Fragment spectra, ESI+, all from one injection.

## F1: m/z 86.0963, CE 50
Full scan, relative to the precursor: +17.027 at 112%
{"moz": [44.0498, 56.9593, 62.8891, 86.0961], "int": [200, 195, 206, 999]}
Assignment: Composition C5H12N+; not identified further. May be an in-source fragment. Elutes at 12.3 min.

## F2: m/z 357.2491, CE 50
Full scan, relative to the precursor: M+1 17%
{"moz": [70.0651, 72.0809, 84.0807, 112.0288, 124.0758, 142.0872, 229.1541, 303.3038, 357.2499], "int": [612, 155, 616, 114, 218, 120, 167, 122, 999], "annotation": ["C4H8N+", "C4H10N+", "C5H10N+", "", "C7H10NO+", "", "C11H21N2O3+", "", "C17H33N4O4+ precursor"]}
Assignment: Ion C17H33N4O4+, likely [M+H]+ of C17H32N4O4; structure open. Elutes at 12.3 min.

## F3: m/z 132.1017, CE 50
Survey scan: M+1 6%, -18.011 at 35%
{"moz": [44.0495, 52.0065, 53.0391, 58.0654, 67.0680, 69.0700, 86.0963, 90.0555, 132.1021], "int": [167, 40, 42, 48, 47, 101, 999, 55, 63], "annotation": ["C2H6N+ loss of C4H8O2", "", "C4H5+ loss of C2H9NO2", "C3H8N+ loss of C3H6O2", "", "C5H9+ loss of CH5NO2", "C5H12N+ loss of CH2O2", "C3H8NO2+ loss of C3H6", "C6H14NO2+ precursor"]}
Assignment: Likely Leucine, CC(C)CC(N)C(=O)O or a close isomer (C6H13NO2, [M+H]+). Likely class: Carboxylic acids and derivatives. Elutes at 12.3 min.
Ranked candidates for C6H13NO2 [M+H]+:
Leucine, CC(C)CC(N)C(=O)O (0.81)
other (0.19)

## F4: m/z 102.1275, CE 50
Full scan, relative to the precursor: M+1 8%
{"moz": [46.0650, 58.0650, 74.0967, 102.1276], "int": [86, 72, 93, 999], "annotation": ["C2H8N+ loss of C4H8", "C3H8N+ loss of C3H8", "C4H12N+ loss of C2H4", "C6H16N+ precursor"]}
Assignment: [M+H]+ of C6H15N, probably Triethylamine, CCN(CC)CC. Likely class: Organonitrogen compounds. Elutes at 12.3 min.
Ranked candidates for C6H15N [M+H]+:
Triethylamine, CCN(CC)CC (0.71)
other (0.29)

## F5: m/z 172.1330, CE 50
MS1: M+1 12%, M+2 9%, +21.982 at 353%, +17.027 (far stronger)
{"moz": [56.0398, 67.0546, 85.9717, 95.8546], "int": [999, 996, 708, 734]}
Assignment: Composition C9H18NO2+; not identified further. Much of the strong signal is not assigned to this ion. Elutes at 12.3 min.

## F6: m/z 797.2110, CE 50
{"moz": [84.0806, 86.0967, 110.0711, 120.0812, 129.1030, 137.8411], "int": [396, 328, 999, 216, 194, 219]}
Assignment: Small ions: 110.0711 C5H8N3+, 86.0967 C5H12N+, 84.0806 C5H10N+. Often a marker: 110.0711 (histidine immonium), 86.0967 (leucine or isoleucine immonium), 84.0806 (lysine or pipecolate immonium); isomers are possible. No confident formula. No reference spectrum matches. The spectrum may be mixed. Elutes at 12.3 min.

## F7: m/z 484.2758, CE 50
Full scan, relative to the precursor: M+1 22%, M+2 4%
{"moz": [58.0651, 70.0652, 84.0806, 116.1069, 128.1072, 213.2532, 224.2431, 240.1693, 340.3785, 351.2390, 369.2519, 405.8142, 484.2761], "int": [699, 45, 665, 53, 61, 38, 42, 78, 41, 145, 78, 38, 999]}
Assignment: Small ions: 128.1072 C7H14NO+, 116.1069 C6H14NO+, 84.0806 C5H10N+, 70.0652 C4H8N+, 58.0651 C3H8N+. Often a marker: 84.0806 (lysine or pipecolate immonium); isomers are possible. No confident formula. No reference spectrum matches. Elutes at 12.3 min.

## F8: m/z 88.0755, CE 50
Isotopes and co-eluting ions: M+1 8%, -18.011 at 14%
{"moz": [43.0178, 70.0652, 72.8841, 88.0758], "int": [300, 570, 87, 999], "annotation": ["C2H3O+ loss of C2H7N", "C4H8N+ loss of H2O", "", "C4H10NO+ precursor"]}
Assignment: Ion C4H10NO+, likely [M+H]+ of C4H9NO; structure open. Elutes at 12.3 min.
Ranked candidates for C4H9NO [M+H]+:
2-(1-Aziridinyl)ethanol, OCCN1CC1 (0.17)
3-aminobut-3-en-2-ol, C=C(N)C(C)O (0.04)
other (0.79)

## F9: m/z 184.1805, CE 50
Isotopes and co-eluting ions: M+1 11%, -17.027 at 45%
{"moz": [44.0497, 72.0810, 86.0961, 100.1012, 113.1077, 121.9724, 139.1217, 156.8813, 180.9937], "int": [344, 999, 332, 361, 619, 422, 374, 319, 302], "annotation": ["C2H6N+", "C4H10N+", "C5H12N+ loss of C5H10N2", "", "C6H13N2+ loss of C4H9N", "", "", "", ""]}
Assignment: Ion formula probably C10H22N3+. Elutes at 12.3 min.

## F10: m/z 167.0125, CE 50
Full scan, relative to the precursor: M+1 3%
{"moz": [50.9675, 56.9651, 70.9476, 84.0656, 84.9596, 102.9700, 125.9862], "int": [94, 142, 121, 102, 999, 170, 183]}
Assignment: Likely inorganic or metal-containing ion. Elutes at 12.3 min.

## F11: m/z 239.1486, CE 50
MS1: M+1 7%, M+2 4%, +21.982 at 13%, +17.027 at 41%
{"moz": [84.9936, 89.0596, 94.0333], "int": [199, 999, 213], "annotation": ["", "C4H9O2+", ""]}
Assignment: Ion C10H23O6+, likely [M+H]+ of C10H22O6; structure open. Elutes at 12.3 min.
Ranked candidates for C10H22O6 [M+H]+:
pentaethylene glycol, OCCOCCOCCOCCOCCO (0.48)
other (0.52)

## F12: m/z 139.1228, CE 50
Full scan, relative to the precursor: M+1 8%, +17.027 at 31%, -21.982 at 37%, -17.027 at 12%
{"moz": [42.0338, 55.0548, 70.0652, 92.1103, 97.0759, 98.0964, 121.0401, 139.1228], "int": [58, 39, 97, 128, 50, 121, 92, 999], "annotation": ["C2H4N+ loss of C6H11N", "C4H7+ loss of C4H8N2", "C4H8N+ loss of C4H7N", "", "C5H9N2+ loss of C3H6", "C6H12N+ loss of C2H3N", "", "C8H15N2+ precursor"]}
Assignment: Composition C8H15N2+; not identified further. Elutes at 12.3 min.

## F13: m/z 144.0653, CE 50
{"moz": [72.0809, 89.8662, 96.0449, 98.0600, 144.0659], "int": [910, 213, 244, 339, 999], "annotation": ["C4H10N+ loss of C2O3", "", "C5H6NO+ loss of CH4O2", "C5H8NO+ loss of CH2O2", "C6H10NO3+ precursor"]}
Assignment: Ion C6H10NO3+, likely [M+H]+ of C6H9NO3; structure open. Likely class: Carboxylic acids and derivatives. The spectrum may be mixed. Elutes at 12.3 min.
Ranked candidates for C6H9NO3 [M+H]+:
Trimethadione, CN1C(=O)OC(C)(C)C1=O (0.38)
other (0.62)

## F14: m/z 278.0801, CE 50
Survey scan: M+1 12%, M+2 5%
{"moz": [60.0808, 64.0506, 93.8764, 95.0602, 133.9675, 172.8194, 198.1229, 243.7736, 278.0803], "int": [485, 186, 174, 999, 176, 182, 429, 218, 310], "annotation": ["C3H10N+", "", "", "C5H7N2+", "", "", "C9H16N3O2+ loss of SO3", "", "C9H16N3O5S+ precursor"]}
Assignment: Ion C9H16N3O5S+, likely [M]+ of C9H16N3O5S; structure open. Likely class: Carboxylic acids and derivatives. A better scan would help confirm this. Elutes at 12.3 min.
Ranked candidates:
C[N+](C)(C)C(Cc1cnc(S(=O)(=O)O)[nH]1)C(=O)[O-] as [M]+ (0.12)
C[N+](C)(C)C(Cc1cn(S(=O)(=O)O)cn1)C(=O)O as [M]+ (in silico) (0.07)
other (0.81)

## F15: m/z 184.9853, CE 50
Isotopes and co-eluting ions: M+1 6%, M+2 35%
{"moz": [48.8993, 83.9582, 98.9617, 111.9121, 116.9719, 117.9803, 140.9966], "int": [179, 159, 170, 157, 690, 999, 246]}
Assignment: Likely inorganic or metal-containing ion. Elutes at 12.3 min.

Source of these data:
Species: Homo sapiens (uninfected)
Mass spectrometer: Thermo Orbitrap Exploris 240
This injection: material: red blood cells; health: uninfected; time: 8 h; treatment: vehicle (DMSO); chromatography: HILIC; Atlantis Premier BEH Z-HILIC (100 x 2.1mm, 1.7um)
Title: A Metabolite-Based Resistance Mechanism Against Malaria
